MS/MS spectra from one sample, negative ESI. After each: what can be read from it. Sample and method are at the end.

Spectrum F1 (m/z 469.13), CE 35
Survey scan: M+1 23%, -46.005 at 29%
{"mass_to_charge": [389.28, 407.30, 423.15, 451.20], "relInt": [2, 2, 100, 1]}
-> Tentative composition C21H25O12-. This scan alone may not settle the call. Observed at 41.7 min.

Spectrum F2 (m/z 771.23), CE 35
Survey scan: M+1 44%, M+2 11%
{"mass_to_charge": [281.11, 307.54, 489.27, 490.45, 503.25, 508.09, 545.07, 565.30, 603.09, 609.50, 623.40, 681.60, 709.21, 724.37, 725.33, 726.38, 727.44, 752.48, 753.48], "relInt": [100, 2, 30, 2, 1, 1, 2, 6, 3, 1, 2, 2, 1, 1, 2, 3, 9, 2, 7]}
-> Tentative composition C34H43O20-. This scan alone may not settle the call. Observed at 41.6 min.

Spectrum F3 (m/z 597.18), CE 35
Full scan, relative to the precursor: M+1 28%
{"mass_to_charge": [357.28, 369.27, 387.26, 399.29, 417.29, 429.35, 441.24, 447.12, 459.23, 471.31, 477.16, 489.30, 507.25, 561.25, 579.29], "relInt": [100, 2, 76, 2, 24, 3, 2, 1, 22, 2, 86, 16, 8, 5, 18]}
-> The ion is C27H33O15-. This scan alone may not settle the call. Observed at 41.8 min.

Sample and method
Listed for the study as a whole: Petroselinum crispum, blank sample
MS platform: LTQ-FT (Thermo Fisher Scientific)
This injection: treatment: cultivation shelf grown; tissue: root; cultivar: Paramount; organism: Petroselinum crispum
Data set: LC-MS analysis of parsley
Accession: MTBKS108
